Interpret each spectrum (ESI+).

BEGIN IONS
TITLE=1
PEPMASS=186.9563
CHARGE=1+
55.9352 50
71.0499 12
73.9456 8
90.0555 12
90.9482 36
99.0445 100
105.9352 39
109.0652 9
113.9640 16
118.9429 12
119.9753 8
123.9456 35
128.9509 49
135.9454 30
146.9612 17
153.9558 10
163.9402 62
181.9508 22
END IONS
Reads as iron adduct ion (FeC4H5NO4+). It comes off at 31 s.

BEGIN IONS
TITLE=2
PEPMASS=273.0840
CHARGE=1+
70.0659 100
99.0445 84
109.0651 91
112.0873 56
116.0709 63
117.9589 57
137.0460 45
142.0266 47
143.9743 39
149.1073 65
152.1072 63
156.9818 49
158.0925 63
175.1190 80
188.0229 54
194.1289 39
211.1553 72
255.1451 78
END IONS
Small ions: 158.0925 C6H12N3O2+, 149.1073 C9H13N2+, 137.0460 C5H5N4O+, 116.0709 C5H10NO2+, 112.0873 C5H10N3+, 109.0651 C7H9O+, 99.0445 C5H7O2+. It comes off at 21 s.

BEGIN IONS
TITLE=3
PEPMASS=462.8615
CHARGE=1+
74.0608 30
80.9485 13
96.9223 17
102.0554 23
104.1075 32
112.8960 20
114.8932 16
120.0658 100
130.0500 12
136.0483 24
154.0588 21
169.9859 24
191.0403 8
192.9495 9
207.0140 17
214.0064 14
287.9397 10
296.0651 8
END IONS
Small ions: 130.0500 C5H8NO3+, 120.0658 C4H10NO3+, 104.1075 C5H14NO+, 102.0554 C4H8NO2+. Often a marker: 104.1075 (choline); isomers are possible. It comes off at 14 s.

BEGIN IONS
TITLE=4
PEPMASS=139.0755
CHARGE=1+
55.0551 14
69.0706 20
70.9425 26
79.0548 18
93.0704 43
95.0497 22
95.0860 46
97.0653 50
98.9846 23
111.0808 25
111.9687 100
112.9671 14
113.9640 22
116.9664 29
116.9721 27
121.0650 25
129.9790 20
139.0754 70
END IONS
Ion formula C8H11O2+; adduct and structure open. This scan alone may not settle the call. It comes off at 30 s.

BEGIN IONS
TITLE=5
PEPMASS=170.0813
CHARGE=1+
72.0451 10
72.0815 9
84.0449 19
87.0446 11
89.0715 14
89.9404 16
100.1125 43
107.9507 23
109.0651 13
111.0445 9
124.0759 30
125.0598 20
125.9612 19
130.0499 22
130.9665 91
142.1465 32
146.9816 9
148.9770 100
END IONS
Ion formula C8H12NO3+; adduct and structure open. This scan alone may not settle the call. Some main peaks are unassigned, so the spectrum may be mixed. It comes off at 27 s.

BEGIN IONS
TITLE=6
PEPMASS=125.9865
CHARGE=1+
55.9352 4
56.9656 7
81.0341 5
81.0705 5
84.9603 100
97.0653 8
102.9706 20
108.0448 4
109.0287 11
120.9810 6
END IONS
Reads as calcium adduct ion (CaC3H4NO2+). It comes off at 24 s.

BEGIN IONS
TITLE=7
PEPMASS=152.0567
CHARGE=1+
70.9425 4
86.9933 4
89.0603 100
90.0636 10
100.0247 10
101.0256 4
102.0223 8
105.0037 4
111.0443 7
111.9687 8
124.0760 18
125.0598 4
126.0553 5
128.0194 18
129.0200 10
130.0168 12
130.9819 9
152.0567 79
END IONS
Ion formula probably C5H6N5O+. Some main peaks are unassigned, so the spectrum may be mixed. It comes off at 23 s.

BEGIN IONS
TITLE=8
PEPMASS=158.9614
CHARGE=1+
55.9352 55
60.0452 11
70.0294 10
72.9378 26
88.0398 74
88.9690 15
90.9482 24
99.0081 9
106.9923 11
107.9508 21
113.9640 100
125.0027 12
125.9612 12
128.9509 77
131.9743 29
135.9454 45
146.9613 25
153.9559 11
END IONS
Likely inorganic or metal-containing ion. It comes off at 29 s.

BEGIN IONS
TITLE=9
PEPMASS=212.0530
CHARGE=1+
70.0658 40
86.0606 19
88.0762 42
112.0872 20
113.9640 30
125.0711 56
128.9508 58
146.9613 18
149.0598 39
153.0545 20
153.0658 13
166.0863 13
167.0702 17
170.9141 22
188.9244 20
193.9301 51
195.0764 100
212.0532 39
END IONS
Ion formula probably C7H11NNaO5+. This scan alone may not settle the call. Some main peaks are unassigned, so the spectrum may be mixed. It comes off at 25 s.

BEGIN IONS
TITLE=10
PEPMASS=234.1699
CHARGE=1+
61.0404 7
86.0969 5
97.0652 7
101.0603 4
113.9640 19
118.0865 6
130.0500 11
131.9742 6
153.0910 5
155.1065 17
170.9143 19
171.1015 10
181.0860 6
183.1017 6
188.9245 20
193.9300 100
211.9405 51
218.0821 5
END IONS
Ion formula probably C11H24NO4+. This scan alone may not settle the call. Some main peaks are unassigned, so the spectrum may be mixed. It comes off at 33 s.

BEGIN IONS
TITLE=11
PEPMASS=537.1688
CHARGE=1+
94.0622 4
112.0509 13 C4H6N3O+
130.0504 7 C5H8NO3+
137.0458 100
138.0490 7
148.0603 11 C5H10NO4+
224.9883 4 C5H5O10+
228.1384 4 C15H18NO+
238.0268 5
247.8359 5
489.9409 5
END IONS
Ion formula probably C20H25N8O10+. This scan alone may not settle the call. It comes off at 23 s.
Possible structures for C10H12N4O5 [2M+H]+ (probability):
- Inosine, O=c1nc[nH]c2c1ncn2C1OC(CO)C(O)C1O 17%
- something else 83%

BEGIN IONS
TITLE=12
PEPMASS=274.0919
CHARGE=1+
70.0658 13 C4H8N+
84.0450 5 C4H6NO+
84.0813 4
97.0288 6 C5H5O2+
130.0500 15 C5H8NO3+
133.9662 18
137.0458 100 C4H9O5+
138.0429 4
138.0492 14
147.0764 4
151.9767 14
175.1190 4
177.9923 15
179.9716 8
205.9872 9
238.0707 4 C11H12NO5+ (loss of 2 H2O)
256.1290 13
END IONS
Likely formula C11H17NO8 ([M+H-H2O]+, ion C11H16NO7+). This scan alone may not settle the call. It comes off at 19 s.
Possible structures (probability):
- 5-N-Acetyl-2-deoxy-2,3-didehydro-neuraminic acid, CC(=O)NC1C(O)C=C(C(=O)O)OC1C(O)C(O)CO as [M+H-H2O]+ 23%
- N-acetylneuraminate, CC(=O)NC1C(O)CC(O)(C(=O)O)OC1C(O)C(O)CO as [M+H-2H2O]+ 18%
- something else 59%

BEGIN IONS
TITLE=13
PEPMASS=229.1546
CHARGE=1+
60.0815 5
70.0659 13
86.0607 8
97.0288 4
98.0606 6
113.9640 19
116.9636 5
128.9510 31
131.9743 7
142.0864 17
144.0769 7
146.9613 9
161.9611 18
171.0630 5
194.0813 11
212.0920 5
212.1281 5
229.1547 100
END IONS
Ion formula C11H21N2O3+; adduct and structure open. This scan alone may not settle the call. It comes off at 20 s.

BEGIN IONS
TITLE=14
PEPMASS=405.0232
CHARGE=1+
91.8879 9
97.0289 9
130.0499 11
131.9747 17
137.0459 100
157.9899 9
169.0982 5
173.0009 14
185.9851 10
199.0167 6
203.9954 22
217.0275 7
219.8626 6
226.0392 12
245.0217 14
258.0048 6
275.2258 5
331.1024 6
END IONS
Small ions: 137.0459 C5H5N4O+, 130.0499 C5H8NO3+, 97.0289 C5H5O2+. It comes off at 21 s.

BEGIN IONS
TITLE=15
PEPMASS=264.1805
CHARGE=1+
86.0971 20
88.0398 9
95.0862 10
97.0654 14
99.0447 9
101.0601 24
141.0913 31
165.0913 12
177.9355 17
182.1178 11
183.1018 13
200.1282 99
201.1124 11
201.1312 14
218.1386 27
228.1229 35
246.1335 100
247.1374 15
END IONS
Mass differences fit C2H6O to 218.1386. Small ions: 101.0601 C5H9O2+, 95.0862 C7H11+, 88.0398 C3H6NO2+, 86.0971 C5H12N+. Often a marker: 86.0971 (leucine or isoleucine immonium); isomers are possible. It comes off at 27 s.

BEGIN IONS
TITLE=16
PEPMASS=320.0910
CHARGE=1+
76.0222 24 C2H6NS+
84.0450 100 C4H6NO+
86.0970 59 C5H12N+
88.0221 42 C3H6NS+
90.0377 17 C3H8NS+
102.0553 16 C4H8NO2+
114.0553 43 C5H8NO2+
130.0500 60 C5H8NO3+
132.1020 49 C6H14NO2+
142.0499 38 C6H8NO3+
162.0220 33 C5H8NO3S+
176.0377 50 C6H10NO3S+
179.0485 40 C5H11N2O3S+
191.0485 54 C6H11N2O3S+
194.0449 51 C9H8NO4+
212.0554 59 C9H10NO5+
240.0502 32 C10H10NO6+ (loss of CH8N2S)
258.0608 30
END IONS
Ion formula probably C11H18N3O6S+. It comes off at 20 s.
Possible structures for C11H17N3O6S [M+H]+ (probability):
- NC(CSCN1C(=O)CCC1C(=O)O)C(=O)NCC(=O)O 15%
- something else 85%

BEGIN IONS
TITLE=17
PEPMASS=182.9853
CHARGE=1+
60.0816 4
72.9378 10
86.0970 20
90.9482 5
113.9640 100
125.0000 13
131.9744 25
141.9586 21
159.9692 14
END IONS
Likely inorganic or metal-containing ion. It comes off at 29 s.

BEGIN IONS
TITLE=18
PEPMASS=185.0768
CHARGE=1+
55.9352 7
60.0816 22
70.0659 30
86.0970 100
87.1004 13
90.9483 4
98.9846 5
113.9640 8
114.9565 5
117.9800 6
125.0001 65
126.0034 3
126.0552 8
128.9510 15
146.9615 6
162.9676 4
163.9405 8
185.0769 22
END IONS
Ion formula C5H15NO4P+; adduct and structure open. Class: Organonitrogen compounds. The selected precursor is its M+1 isotope peak. It comes off at 21 s.

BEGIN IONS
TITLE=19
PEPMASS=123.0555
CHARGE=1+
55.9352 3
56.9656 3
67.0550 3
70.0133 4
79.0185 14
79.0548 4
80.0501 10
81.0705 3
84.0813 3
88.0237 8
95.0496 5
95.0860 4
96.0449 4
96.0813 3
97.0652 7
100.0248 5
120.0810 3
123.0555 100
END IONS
[M+H]+ of C6H6N2O, probably Nicotinamide, NC(=O)c1cccnc1. It comes off at 26 s.

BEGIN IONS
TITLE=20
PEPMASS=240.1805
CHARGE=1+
70.0658 3
89.0603 47 C4H9O2+
107.0706 6 C4H11O3+
128.0320 11
133.0860 30
137.0597 6
151.0966 3
170.9137 5
177.1123 6 C8H17O4+ (loss of C2H9NO)
188.9250 5
193.9303 10
195.1228 100 C8H19O5+ (loss of C2H7N)
196.1260 12
211.9406 4
222.1123 11
END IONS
[M+NH4]+ of C10H22O5, probably 3,6,9,12-Tetraoxatetradecan-1-ol, CCOCCOCCOCCOCCO. Class: Organooxygen compounds. It comes off at 34 s.
Possible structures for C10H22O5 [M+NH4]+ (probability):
- 3,6,9,12-Tetraoxatetradecan-1-ol, CCOCCOCCOCCOCCO 71%
- something else 29%

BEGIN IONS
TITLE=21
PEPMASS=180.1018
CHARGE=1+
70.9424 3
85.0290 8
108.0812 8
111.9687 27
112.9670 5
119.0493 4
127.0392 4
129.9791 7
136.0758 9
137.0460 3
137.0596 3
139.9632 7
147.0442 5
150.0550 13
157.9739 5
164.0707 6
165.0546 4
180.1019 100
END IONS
Likely formula C10H13NO2 ([M+H]+, ion C10H14NO2+). It comes off at 24 s.

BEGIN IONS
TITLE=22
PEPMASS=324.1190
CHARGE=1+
112.0508 4 C4H6N3O+
150.0664 5 C7H8N3O+
184.0733 3
192.0767 100 C9H10N3O2+
193.0803 11
END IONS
Likely formula C14H17N3O6 ([M+H]+, ion C14H18N3O6+). This scan alone may not settle the call. It comes off at 28 s.
Possible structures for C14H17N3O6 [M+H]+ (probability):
- C#CCCC(=O)Nc1ccn(C2OC(CO)C(O)C2O)c(=O)n1 (in silico) 15%
- something else 85%

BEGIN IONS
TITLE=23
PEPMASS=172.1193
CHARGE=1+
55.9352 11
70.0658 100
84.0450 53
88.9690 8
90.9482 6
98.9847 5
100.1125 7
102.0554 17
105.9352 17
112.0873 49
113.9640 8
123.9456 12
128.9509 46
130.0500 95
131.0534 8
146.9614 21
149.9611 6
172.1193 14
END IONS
Ion formula probably C6H14N5O+. This scan alone may not settle the call. Some main peaks are unassigned, so the spectrum may be mixed. It comes off at 20 s.

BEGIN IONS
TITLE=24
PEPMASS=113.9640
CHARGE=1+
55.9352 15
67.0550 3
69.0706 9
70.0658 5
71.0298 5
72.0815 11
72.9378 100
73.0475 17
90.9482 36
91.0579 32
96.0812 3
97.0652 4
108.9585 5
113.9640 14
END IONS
Reads as iron adduct ion (FeC2H4NO+). It comes off at 25 s.

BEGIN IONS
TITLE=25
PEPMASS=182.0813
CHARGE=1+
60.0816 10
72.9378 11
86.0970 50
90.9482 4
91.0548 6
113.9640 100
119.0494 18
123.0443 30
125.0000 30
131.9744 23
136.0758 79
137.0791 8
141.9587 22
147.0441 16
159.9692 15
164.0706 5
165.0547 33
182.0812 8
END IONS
Ion formula C9H12NO3+; adduct and structure open. It comes off at 21 s.

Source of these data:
Organism: Homo sapiens
Mass spectrometer: Q Exactive
Study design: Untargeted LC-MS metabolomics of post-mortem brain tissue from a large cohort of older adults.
Material: brain tissue
Project: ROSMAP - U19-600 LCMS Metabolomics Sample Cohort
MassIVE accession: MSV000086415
